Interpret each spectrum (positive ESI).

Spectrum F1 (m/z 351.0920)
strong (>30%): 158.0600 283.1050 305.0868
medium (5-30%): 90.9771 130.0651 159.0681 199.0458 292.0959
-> Losses from the precursor: CH2O2 to 305.0868. Low-mass fragments fit 130.0651 C9H8N+. RT = 159 s

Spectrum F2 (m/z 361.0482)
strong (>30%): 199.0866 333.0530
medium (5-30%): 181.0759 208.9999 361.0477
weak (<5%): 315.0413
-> Losses from the precursor: CO to 333.0530. Formula candidates: C16H13N2O6S+ (score 0.80, explains 80%). If right, neutral C16H12N2O6S, [M+H]+. Under C16H13N2O6S+: assigned ions: 333.0530 C15H13N2O5S+, 199.0866 C12H11N2O+, 181.0759 C12H9N2+. RT = 161 s

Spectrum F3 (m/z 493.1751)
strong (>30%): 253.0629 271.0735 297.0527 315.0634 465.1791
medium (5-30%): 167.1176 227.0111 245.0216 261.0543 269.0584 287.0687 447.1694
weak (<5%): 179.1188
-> Losses from the precursor: CO to 465.1791, CH2O2 to 447.1694. RT = 162 s

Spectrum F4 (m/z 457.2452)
strong (>30%): 261.1232 [C14H17N2O3+]
medium (5-30%): 107.0493 [C7H7O+] 136.0756 [C8H10NO+] 197.1284 [C10H17N2O2+]
weak (<5%): 155.0815 [C7H11N2O2+] 233.1284 [C13H17N2O2+]
-> [M+H]+ of C24H32N4O5; a weak lead is Mabetailiamide, CC(C)C1NC(=O)C2CCCN2C(=O)C(Cc2ccc(O)cc2)NC(=O)C2CCCN2C1=O or something close to it. Likely class: Carboxylic acids and derivatives. RT = 164 s.
Chance of each structure for C24H32N4O5 [M+H]+: Mabetailiamide, CC(C)C1NC(=O)C2CCCN2C(=O)C(Cc2ccc(O)cc2)NC(=O)C2CCCN2C1=O: 0.59 | other: 0.41

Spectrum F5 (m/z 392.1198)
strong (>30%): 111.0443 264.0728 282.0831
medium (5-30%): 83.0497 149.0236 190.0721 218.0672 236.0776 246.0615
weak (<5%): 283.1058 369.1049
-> Formula candidates: C15H22NO11+ (score 0.65, explains 83%). If right, neutral C15H21NO11, [M+H]+. Under C15H22NO11+: fragment formulas: 282.0831 C9H16NO9+, 264.0728 C9H14NO8+, 246.0615 C9H12NO7+, 236.0776 C8H14NO7+, 218.0672 C8H12NO6+, 190.0721 C7H12NO5+, 149.0236 C8H5O3+, 111.0443 C6H7O2+, 83.0497 C5H7O+. RT = 164 s

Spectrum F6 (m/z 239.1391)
strong (>30%): 152.0706 [C8H10NO2+ (C4H9NO lost)] 194.0812 [C10H12NO3+ (C2H7N lost)] 198.1318
medium (5-30%): 100.0398 [C4H6NO2+] 119.0605 [C7H7N2+] 121.0650 [C8H9O+] 134.0600 [C8H8NO+] 135.0439 [C8H7O2+] 177.1385 [C11H17N2+ (CH2O3 lost)] 193.1336 [C11H17N2O+ (CH2O2 lost)] 197.1284 [C10H17N2O2+ (C2H2O lost)] 221.1289 [C12H17N2O2+ (H2O lost)] 239.1390 [C12H19N2O3+ (precursor)]
weak (<5%): 107.0493 [C7H7O+] 107.0608 [C6H7N2+] 175.1227 [C11H15N2+ (CH2O2 + H2O lost)] 176.0710 [C10H10NO2+ (C2H9NO lost)] 211.1063
-> Tentative composition C12H19N2O3+. RT = 167 s

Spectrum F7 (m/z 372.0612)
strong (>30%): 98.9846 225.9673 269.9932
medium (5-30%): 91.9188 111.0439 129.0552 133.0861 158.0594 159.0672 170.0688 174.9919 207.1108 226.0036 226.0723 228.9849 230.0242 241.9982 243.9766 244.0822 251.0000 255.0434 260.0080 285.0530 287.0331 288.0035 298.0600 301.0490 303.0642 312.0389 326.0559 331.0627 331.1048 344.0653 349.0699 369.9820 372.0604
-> Losses from the precursor: CO to 344.0653, CH2O2 to 326.0559, C2H4O2 to 312.0389, C6H10O4 to 226.0036. Low-mass fragments fit 129.0552 C6H9O3+. Formula candidates: C16H16NNaO6P+ (score 0.08, explains 89%). RT = 170 s

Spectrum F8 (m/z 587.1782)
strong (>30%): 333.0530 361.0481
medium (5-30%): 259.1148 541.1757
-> Losses from the precursor: CH2O2 to 541.1757. Formula candidates: C33H28N2NaO7+ (score 0.14, explains 96%). RT = 170 s

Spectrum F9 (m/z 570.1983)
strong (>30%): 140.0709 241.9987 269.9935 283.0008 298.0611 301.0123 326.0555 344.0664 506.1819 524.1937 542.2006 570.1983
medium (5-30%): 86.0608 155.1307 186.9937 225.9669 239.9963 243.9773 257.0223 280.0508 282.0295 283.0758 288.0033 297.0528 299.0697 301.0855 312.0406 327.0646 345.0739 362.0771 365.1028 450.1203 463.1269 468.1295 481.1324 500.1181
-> Losses from the precursor: CH2O2 to 524.1937, CH2O2 + H2O to 506.1819. Low-mass fragments fit 140.0709 C7H10NO2+, 86.0608 C4H8NO+. RT = 172 s

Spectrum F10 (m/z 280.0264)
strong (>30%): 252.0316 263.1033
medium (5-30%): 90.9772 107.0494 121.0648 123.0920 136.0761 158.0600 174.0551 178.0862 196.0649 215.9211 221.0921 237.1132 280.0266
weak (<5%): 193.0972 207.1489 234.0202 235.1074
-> Losses from the precursor: CO to 252.0316. RT = 183 s

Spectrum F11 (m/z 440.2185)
strong (>30%): 121.0649 [C8H9O+] 180.1018 [C10H14NO2+] 261.1231 [C14H17N2O3+]
medium (5-30%): 86.0606 [C4H8NO+] 120.0809 [C8H10N+] 138.0913 [C8H12NO+] 215.1179 [C13H15N2O+]
-> Ion C24H30N3O5+, likely [M+H]+ of C24H29N3O5; structure open. RT = 184 s

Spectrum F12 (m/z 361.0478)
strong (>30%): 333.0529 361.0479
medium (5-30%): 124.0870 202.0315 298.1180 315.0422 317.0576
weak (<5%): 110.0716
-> Losses from the precursor: CO to 333.0529, CO2 to 317.0576, CH2O2 to 315.0422. RT = 186 s

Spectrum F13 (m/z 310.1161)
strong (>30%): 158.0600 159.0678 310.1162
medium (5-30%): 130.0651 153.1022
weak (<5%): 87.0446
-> Low-mass fragments fit 130.0651 C9H8N+. Formula candidates: C10H21N3O6P+ (score 0.10, explains 79%). RT = 187 s

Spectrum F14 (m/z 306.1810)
strong (>30%): 261.1232 [C14H17N2O3+ (C2H7N lost)]
medium (5-30%): 86.0606 [C4H8NO+] 120.0809 [C8H10N+] 130.0652 [C9H8N+] 131.0686 187.1227 [C12H15N2+] 215.1179 [C13H15N2O+ (C3H9NO2 lost)] 233.1285 [C13H17N2O2+ (C3H7NO lost)] 265.1165
weak (<5%): 289.1377
-> Tentative composition C16H24N3O3+. RT = 188 s

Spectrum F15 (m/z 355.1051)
strong (>30%): 198.0527 [C10H9NNaO2+] 355.1041 [C20H16N2NaO3+ (precursor)]
medium (5-30%): 158.0605 [C10H8NO+] 160.0752 [C10H10NO+] 196.0369 [C10H7NNaO2+] 211.1452 291.0427 308.8980 313.1555 319.1653
weak (<5%): 241.9207 273.0299 313.8455
-> Ion C20H16N2NaO3+, likely [M+Na]+ of C20H16N2O3; structure open. This ion alone may not settle the call. RT = 189 s

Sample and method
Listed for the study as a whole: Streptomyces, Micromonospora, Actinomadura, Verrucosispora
Mass spectrometer: Q Exactive
Material: bacterial culture crude extract
Strain: PTE-012
Extract: ethyl acetate
Medium: medium A1
Method: Q Exactive, C18, positive mode
Time: 7 days
Dataset: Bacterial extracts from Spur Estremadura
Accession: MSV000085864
